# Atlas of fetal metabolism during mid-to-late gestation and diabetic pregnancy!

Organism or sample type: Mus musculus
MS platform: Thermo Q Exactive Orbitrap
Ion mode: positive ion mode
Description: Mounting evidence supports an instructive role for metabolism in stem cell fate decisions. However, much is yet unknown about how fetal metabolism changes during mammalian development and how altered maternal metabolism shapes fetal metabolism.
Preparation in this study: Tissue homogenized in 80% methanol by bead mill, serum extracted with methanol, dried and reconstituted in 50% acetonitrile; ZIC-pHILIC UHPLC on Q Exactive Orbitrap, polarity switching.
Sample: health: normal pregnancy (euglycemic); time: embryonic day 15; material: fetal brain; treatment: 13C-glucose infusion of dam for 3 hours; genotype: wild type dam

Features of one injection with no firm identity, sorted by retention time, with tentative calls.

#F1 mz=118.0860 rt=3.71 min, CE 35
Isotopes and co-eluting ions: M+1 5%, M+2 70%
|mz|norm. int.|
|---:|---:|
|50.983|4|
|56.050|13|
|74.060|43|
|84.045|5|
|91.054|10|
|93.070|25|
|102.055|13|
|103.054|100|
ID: Ion formula C5H12NO2+; adduct and structure open. Some main peaks are unassigned, so the spectrum may be mixed.

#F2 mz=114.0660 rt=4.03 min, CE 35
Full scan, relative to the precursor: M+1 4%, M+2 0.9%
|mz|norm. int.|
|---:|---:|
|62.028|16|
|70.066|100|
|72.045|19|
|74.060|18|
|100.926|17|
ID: Ion formula probably C4H8N3O+.

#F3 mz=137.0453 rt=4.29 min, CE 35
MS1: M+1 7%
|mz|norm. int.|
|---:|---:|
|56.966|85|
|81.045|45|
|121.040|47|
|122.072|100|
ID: Ion formula probably C5H5N4O+. A better scan would help confirm this. Some main peaks are unassigned, so the spectrum may be mixed.

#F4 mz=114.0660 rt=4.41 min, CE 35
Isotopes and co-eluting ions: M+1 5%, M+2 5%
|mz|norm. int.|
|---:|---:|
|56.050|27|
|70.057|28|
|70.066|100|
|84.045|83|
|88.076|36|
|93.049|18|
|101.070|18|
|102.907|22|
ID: Ion formula probably C4H8N3O+. A better scan would help confirm this.

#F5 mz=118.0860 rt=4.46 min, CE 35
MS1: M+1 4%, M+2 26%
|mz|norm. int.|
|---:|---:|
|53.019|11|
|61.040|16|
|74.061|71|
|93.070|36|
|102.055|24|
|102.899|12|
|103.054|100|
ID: Ion formula C5H12NO2+; adduct and structure open. A better scan would help confirm this. Some main peaks are unassigned, so the spectrum may be mixed.

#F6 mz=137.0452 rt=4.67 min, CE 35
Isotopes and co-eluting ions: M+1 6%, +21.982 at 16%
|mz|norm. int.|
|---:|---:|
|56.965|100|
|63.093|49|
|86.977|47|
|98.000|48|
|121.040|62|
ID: Ion formula probably C5H5N4O+. Some main peaks are unassigned, so the spectrum may be mixed.

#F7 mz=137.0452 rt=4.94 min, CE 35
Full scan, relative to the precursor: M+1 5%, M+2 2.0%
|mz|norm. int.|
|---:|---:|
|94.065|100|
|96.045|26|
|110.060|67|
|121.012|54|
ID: Ion formula probably C5H5N4O+. A better scan would help confirm this. Some main peaks are unassigned, so the spectrum may be mixed.

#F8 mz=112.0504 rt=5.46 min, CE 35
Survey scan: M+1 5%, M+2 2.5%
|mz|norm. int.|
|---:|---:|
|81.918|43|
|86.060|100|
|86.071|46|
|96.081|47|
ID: Ion formula C4H6N3O+; adduct and structure open. A better scan would help confirm this. Some main peaks are unassigned, so the spectrum may be mixed.
